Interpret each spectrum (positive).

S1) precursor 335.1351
• 335.135 — 15 precursor
• 317.120 — 3
• 291.146 — 34 C14H19N4O3+
• 289.164 — 2
• 274.137 — 2
• 273.135 — 100 C14H17N4O2+
• 271.145 — 2
• 271.109 — 7
• 256.109 — 7 C14H14N3O2+
• 242.093 — 11 C13H12N3O2+
• 221.092 — 4
• 217.098 — 12 C12H13N2O2+
• 200.071 — 12 C12H10NO2+
• 191.119 — 4
• 180.139 — 5
• 174.092 — 4 C11H12NO+
• 156.077 — 3
• 140.046 — 8 C5H6N3O2+
• 136.076 — 3
• 130.087 — 3
• 129.103 — 5 C6H13N2O+
• 120.081 — 8 C8H10N+
• 116.071 — 15 C5H10NO2+
• 110.072 — 5 C5H8N3+
• 100.051 — 2
• 86.097 — 12 C5H12N+
• 84.082 — 10 C5H10N+
• 72.082 — 6 C4H10N+
• 70.066 — 10 C4H8N+
Interpretation: Ion C15H19N4O5+, likely [M+H]+ of C15H18N4O5; structure open. Estimated probability 0.86. Retention 8.8 min.
Chance of each structure for C15H18N4O5 [M+H]+: Mitomycin c, COC12C(COC(N)=O)C3=C(C(=O)C(C)=C(N)C3=O)N1CC1NC12, p=0.07; CN1C(=O)CC(C(=O)O)C12CCN(c1cc(C(=O)O)ncn1)CC2, p=0.05; none of these, p=0.88

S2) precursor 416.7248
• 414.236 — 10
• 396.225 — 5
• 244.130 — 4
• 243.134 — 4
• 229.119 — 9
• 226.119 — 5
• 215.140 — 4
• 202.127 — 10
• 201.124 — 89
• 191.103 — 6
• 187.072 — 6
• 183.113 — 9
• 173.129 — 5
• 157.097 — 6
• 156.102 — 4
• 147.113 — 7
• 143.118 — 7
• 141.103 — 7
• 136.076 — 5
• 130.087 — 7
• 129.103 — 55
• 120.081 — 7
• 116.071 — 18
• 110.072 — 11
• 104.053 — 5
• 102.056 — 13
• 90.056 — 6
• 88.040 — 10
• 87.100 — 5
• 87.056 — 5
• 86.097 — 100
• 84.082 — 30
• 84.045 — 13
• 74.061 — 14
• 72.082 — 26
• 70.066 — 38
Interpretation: By mass alone: 147.113 C6H15N2O2+, 120.081 C8H10N+, 116.071 C5H10NO2+, 110.072 C5H8N3+, 102.056 C4H8NO2+, 90.056 C3H8NO2+, 88.040 C3H6NO2+, 86.097 C5H12N+, 84.082 C5H10N+, 84.045 C4H6NO+, 74.061 C3H8NO+, 72.082 C4H10N+, 70.066 C4H8N+. Formula: undetermined. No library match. Retention 8.4 min.

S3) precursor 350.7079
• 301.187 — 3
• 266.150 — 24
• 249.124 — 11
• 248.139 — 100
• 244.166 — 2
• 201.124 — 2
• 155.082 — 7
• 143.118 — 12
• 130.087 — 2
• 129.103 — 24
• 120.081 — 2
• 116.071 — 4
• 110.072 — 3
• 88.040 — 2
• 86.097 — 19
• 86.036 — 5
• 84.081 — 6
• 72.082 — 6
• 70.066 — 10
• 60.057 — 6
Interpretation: By mass alone: 86.097 C5H12N+, 84.081 C5H10N+, 72.082 C4H10N+, 70.066 C4H8N+. Formula: undetermined. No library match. Retention 8.4 min.

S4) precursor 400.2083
• 400.208 — 100 precursor
• 356.219 — 4 C17H30N3O5+
• 354.203 — 26 C17H28N3O5+
• 339.192 — 2 C17H27N2O5+
• 287.103 — 1 C15H15N2O4+
• 285.157 — 2
• 267.171 — 1 C14H23N2O3+
• 257.161 — 1
• 239.176 — 7 C13H23N2O2+
• 201.124 — 1 C9H17N2O3+
• 197.129 — 1 C10H17N2O2+
• 187.108 — 4 C8H15N2O3+
• 183.150 — 1 C10H19N2O+
• 175.120 — 2
• 172.072 — 3 C6H10N3O3+
• 157.134 — 1 C8H17N2O+
• 156.077 — 5 C6H10N3O2+
• 147.113 — 1 C6H15N2O2+
• 143.118 — 2 C7H15N2O+
• 136.076 — 2 C8H10NO+
• 130.087 — 2 C6H12NO2+
• 129.103 — 5 C6H13N2O+
• 120.081 — 2 C8H10N+
• 116.071 — 9 C5H10NO2+
• 114.067 — 2 C4H8N3O+
• 112.087 — 2 C5H10N3+
• 110.072 — 7 C5H8N3+
• 102.055 — 3 C4H8NO2+
• 95.061 — 2 C5H7N2+
• 88.040 — 2 C3H6NO2+
• 86.097 — 25 C5H12N+
• 84.081 — 7 C5H10N+
• 84.045 — 4 C4H6NO+
• 74.061 — 2 C3H8NO+
• 72.082 — 11 C4H10N+
• 70.066 — 13 C4H8N+
Interpretation: Best ion formula, uncertain: C18H30N3O7+. This ion alone may not settle the call. Estimated probability 0.57. Retention 8.2 min.

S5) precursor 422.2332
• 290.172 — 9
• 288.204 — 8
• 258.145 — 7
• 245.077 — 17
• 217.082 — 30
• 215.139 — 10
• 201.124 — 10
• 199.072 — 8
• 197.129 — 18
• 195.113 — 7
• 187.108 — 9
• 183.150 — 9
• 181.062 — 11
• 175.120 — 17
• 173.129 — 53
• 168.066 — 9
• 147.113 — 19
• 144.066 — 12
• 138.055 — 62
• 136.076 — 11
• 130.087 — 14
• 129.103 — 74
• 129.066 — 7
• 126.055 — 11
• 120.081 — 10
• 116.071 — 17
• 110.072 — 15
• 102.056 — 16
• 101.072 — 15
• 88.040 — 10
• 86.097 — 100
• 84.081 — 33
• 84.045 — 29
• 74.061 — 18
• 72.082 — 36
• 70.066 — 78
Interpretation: By mass alone: 147.113 C6H15N2O2+, 144.066 C6H10NO3+, 129.066 C5H9N2O2+, 120.081 C8H10N+, 116.071 C5H10NO2+, 110.072 C5H8N3+, 102.056 C4H8NO2+, 101.072 C4H9N2O+, 88.040 C3H6NO2+, 86.097 C5H12N+, 84.081 C5H10N+, 84.045 C4H6NO+, 74.061 C3H8NO+, 72.082 C4H10N+, 70.066 C4H8N+. Formula: undetermined. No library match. Retention 8.5 min.

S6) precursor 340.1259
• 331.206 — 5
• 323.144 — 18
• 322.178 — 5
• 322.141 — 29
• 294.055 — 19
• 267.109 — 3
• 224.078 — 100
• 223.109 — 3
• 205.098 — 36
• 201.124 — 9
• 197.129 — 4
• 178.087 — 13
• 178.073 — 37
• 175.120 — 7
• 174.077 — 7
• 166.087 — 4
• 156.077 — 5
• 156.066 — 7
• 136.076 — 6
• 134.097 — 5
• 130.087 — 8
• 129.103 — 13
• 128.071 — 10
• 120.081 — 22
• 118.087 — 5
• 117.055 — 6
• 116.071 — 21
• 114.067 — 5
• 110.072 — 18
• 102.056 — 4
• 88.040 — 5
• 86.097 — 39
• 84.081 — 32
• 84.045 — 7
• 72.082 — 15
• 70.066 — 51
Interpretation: Precursor loses C6H10O5 to 178.073. By mass alone: 156.077 C6H10N3O2+, 134.097 C9H12N+, 120.081 C8H10N+, 117.055 C5H9O3+, 116.071 C5H10NO2+, 110.072 C5H8N3+, 86.097 C5H12N+, 84.081 C5H10N+, 84.045 C4H6NO+, 72.082 C4H10N+, 70.066 C4H8N+. Formula candidates: C13H18N5O6+ 0.27. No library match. Retention 8.6 min.

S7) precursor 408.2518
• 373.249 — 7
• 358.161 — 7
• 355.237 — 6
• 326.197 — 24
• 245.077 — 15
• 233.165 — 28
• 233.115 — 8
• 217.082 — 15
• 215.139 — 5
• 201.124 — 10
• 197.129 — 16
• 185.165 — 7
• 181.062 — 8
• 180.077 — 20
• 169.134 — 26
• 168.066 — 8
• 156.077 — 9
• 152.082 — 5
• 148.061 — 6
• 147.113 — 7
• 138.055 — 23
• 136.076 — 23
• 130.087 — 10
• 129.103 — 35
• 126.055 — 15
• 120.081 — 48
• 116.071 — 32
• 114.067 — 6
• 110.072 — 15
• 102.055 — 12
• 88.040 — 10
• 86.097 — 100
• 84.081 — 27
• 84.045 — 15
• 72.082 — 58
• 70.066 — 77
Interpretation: By mass alone: 156.077 C6H10N3O2+, 147.113 C6H15N2O2+, 120.081 C8H10N+, 116.071 C5H10NO2+, 114.067 C4H8N3O+, 110.072 C5H8N3+, 102.055 C4H8NO2+, 88.040 C3H6NO2+, 86.097 C5H12N+, 84.081 C5H10N+, 84.045 C4H6NO+, 72.082 C4H10N+, 70.066 C4H8N+. Formula: undetermined. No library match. Retention 8.9 min.

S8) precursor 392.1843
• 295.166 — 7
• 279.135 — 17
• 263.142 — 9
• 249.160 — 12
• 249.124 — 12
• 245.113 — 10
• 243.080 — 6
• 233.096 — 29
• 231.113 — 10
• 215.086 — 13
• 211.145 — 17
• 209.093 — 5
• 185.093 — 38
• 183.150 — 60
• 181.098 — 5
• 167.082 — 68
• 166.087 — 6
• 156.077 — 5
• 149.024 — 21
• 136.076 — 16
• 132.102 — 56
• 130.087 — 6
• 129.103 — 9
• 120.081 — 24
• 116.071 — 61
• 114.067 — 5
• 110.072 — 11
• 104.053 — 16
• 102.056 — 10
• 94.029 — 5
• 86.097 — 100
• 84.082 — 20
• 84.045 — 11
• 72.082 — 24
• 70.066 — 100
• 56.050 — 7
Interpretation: By mass alone: 156.077 C6H10N3O2+, 120.081 C8H10N+, 116.071 C5H10NO2+, 114.067 C4H8N3O+, 110.072 C5H8N3+, 102.056 C4H8NO2+, 86.097 C5H12N+, 84.082 C5H10N+, 84.045 C4H6NO+, 72.082 C4H10N+, 70.066 C4H8N+, 56.050 C3H6N+. Formula: undetermined. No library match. Retention 8.8 min.

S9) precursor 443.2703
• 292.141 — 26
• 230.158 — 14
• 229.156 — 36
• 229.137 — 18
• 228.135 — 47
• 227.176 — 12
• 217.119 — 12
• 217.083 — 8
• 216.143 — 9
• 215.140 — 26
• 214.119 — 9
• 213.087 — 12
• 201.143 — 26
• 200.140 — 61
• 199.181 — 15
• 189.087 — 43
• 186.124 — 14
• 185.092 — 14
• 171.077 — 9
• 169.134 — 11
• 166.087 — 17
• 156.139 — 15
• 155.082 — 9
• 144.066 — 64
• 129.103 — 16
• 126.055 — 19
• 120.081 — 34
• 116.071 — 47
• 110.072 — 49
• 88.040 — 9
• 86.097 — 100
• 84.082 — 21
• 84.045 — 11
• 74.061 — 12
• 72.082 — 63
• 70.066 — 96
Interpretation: Ion C20H36N5O6+, likely [M+H]+ of C20H35N5O6; structure open. What was isolated is the M+1 isotope of that ion. Estimated probability 0.86. Retention 8.9 min.

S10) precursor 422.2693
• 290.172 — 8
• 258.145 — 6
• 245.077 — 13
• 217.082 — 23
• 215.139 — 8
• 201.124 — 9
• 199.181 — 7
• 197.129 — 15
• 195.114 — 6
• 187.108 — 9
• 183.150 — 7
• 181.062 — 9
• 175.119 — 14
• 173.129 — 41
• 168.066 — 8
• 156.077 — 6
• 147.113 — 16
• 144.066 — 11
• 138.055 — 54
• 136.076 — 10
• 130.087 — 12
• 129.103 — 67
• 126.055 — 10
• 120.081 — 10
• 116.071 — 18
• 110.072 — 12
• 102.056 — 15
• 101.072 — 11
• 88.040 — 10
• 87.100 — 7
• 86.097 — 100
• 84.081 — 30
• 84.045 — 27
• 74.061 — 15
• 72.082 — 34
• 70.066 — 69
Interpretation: By mass alone: 156.077 C6H10N3O2+, 147.113 C6H15N2O2+, 144.066 C6H10NO3+, 120.081 C8H10N+, 116.071 C5H10NO2+, 110.072 C5H8N3+, 102.056 C4H8NO2+, 101.072 C4H9N2O+, 88.040 C3H6NO2+, 86.097 C5H12N+, 84.081 C5H10N+, 84.045 C4H6NO+, 74.061 C3H8NO+, 72.082 C4H10N+, 70.066 C4H8N+. Formula candidates: C19H40N3O5S+ 0.24. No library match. Retention 8.5 min.

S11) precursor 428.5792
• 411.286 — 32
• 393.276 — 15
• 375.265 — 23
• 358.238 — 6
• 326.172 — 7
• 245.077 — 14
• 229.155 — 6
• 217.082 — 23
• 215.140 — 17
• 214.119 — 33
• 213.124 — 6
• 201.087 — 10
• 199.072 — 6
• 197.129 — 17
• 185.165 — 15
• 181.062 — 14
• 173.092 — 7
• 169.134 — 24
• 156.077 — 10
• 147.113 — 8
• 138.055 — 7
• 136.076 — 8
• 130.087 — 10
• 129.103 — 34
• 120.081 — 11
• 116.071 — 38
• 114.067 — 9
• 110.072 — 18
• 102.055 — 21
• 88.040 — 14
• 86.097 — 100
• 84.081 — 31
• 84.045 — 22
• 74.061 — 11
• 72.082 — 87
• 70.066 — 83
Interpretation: By mass alone: 173.092 C7H13N2O3+, 156.077 C6H10N3O2+, 147.113 C6H15N2O2+, 120.081 C8H10N+, 116.071 C5H10NO2+, 114.067 C4H8N3O+, 110.072 C5H8N3+, 102.055 C4H8NO2+, 88.040 C3H6NO2+, 86.097 C5H12N+, 84.081 C5H10N+, 84.045 C4H6NO+, 74.061 C3H8NO+, 72.082 C4H10N+, 70.066 C4H8N+. Formula: undetermined. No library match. Retention 8.4 min.

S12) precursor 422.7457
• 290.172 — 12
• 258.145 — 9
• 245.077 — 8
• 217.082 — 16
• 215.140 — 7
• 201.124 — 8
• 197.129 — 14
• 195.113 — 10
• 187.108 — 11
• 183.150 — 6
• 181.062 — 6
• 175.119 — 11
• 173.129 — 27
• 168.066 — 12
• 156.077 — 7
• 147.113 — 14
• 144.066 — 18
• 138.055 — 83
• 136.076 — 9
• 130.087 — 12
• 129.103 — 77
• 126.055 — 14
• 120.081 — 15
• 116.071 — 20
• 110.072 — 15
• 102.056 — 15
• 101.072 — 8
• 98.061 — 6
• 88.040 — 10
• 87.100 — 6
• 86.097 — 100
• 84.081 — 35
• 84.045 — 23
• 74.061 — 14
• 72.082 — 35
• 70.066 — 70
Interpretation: By mass alone: 156.077 C6H10N3O2+, 147.113 C6H15N2O2+, 144.066 C6H10NO3+, 120.081 C8H10N+, 116.071 C5H10NO2+, 110.072 C5H8N3+, 102.056 C4H8NO2+, 101.072 C4H9N2O+, 98.061 C5H8NO+, 88.040 C3H6NO2+, 86.097 C5H12N+, 84.081 C5H10N+, 84.045 C4H6NO+, 74.061 C3H8NO+, 72.082 C4H10N+, 70.066 C4H8N+. Formula: undetermined. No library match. Retention 8.5 min.

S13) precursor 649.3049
• 358.161 — 16 C15H24N3O7+
• 330.167 — 5 C14H24N3O6+
• 256.130 — 2
• 245.077 — 100
• 217.082 — 23 C8H13N2O5+
• 213.160 — 4
• 199.072 — 2
• 193.082 — 7 C6H13N2O5+
• 187.108 — 11 C8H15N2O3+
• 185.165 — 7 C10H21N2O+
• 181.061 — 2
• 159.113 — 4
• 157.061 — 2
• 86.097 — 56 C5H12N+
• 72.082 — 11 C4H10N+
Interpretation: Ion C26H45N6O13+, likely [M+H]+ of C26H44N6O13; structure open. Class: Polypeptides. Estimated probability 0.89. Retention 8.2 min.

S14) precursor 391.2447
• 391.245 — 100 precursor
• 373.234 — 10 C18H33N2O6+
• 355.264 — 4
• 355.224 — 4 C18H31N2O5+
• 331.223 — 33 C16H31N2O5+
• 329.244 — 5 C17H33N2O4+
• 313.213 — 5 C16H29N2O4+
• 262.165 — 18 C12H24NO5+
• 243.109 — 5
• 227.103 — 4
• 226.144 — 5
• 201.124 — 4 C9H17N2O3+
• 184.134 — 19 C10H18NO2+
• 173.129 — 7 C8H17N2O2+
• 167.034 — 4 C8H7O4+
• 156.077 — 5
• 149.024 — 37 C8H5O3+
• 147.113 — 6 C6H15N2O2+
• 136.076 — 7 C8H10NO+
• 132.102 — 6 C6H14NO2+
• 130.087 — 75 C6H12NO2+
• 129.103 — 14 C6H13N2O+
• 127.051 — 14 C5H7N2O2+
• 120.081 — 8 C8H10N+
• 116.071 — 12 C5H10NO2+
• 110.072 — 16
• 102.056 — 5 C4H8NO2+
• 88.040 — 6 C3H6NO2+
• 86.097 — 36 C5H12N+
• 84.081 — 58 C5H10N+
• 84.045 — 6 C4H6NO+
• 74.061 — 10 C3H8NO+
• 72.082 — 18 C4H10N+
• 71.086 — 5 C5H11+
• 70.066 — 16 C4H8N+
• 57.071 — 4 C4H9+
Interpretation: Best ion formula, uncertain: C18H35N2O7+. Estimated probability 0.63. Retention 8.2 min.

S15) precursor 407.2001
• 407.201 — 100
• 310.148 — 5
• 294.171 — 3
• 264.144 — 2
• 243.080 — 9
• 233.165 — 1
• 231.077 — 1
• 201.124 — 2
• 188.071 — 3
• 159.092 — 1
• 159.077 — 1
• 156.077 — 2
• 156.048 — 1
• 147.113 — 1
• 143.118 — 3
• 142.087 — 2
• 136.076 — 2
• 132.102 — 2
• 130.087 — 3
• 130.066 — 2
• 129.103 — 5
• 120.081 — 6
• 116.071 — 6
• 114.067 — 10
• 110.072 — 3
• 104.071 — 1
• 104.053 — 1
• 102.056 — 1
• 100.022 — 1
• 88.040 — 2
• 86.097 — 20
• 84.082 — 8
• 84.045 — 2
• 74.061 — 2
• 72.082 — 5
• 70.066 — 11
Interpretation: By mass alone: 159.092 C10H11N2+, 159.077 C6H11N2O3+, 156.077 C6H10N3O2+, 147.113 C6H15N2O2+, 130.066 C9H8N+, 120.081 C8H10N+, 116.071 C5H10NO2+, 114.067 C4H8N3O+, 110.072 C5H8N3+, 104.071 C4H10NO2+, 102.056 C4H8NO2+, 88.040 C3H6NO2+, 86.097 C5H12N+, 84.082 C5H10N+, 84.045 C4H6NO+, 74.061 C3H8NO+, 72.082 C4H10N+, 70.066 C4H8N+. Formula: undetermined. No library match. Retention 9.0 min.

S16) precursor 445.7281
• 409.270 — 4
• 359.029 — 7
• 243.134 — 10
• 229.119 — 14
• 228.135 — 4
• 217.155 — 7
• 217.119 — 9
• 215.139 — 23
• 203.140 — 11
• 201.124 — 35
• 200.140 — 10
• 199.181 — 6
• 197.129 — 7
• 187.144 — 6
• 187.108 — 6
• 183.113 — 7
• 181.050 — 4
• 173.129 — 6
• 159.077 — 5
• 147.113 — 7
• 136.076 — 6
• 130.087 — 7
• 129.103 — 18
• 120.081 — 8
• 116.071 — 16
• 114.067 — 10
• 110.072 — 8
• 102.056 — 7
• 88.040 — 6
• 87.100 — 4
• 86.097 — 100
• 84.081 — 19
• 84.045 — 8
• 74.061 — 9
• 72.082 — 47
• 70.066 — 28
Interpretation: By mass alone: 147.113 C6H15N2O2+, 120.081 C8H10N+, 116.071 C5H10NO2+, 114.067 C4H8N3O+, 110.072 C5H8N3+, 102.056 C4H8NO2+, 88.040 C3H6NO2+, 86.097 C5H12N+, 84.081 C5H10N+, 84.045 C4H6NO+, 74.061 C3H8NO+, 72.082 C4H10N+, 70.066 C4H8N+. Formula: undetermined. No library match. Retention 8.7 min.

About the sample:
Organism: Mus musculus
Mass spectrometer: Q-Exactive
Study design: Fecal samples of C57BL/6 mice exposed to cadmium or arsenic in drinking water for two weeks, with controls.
Medium: drinking water
Strain: C57BL/6
Method: nanoLC Q-Exactive positive DDA
Time: 2 weeks exposure
Material: feces
Title: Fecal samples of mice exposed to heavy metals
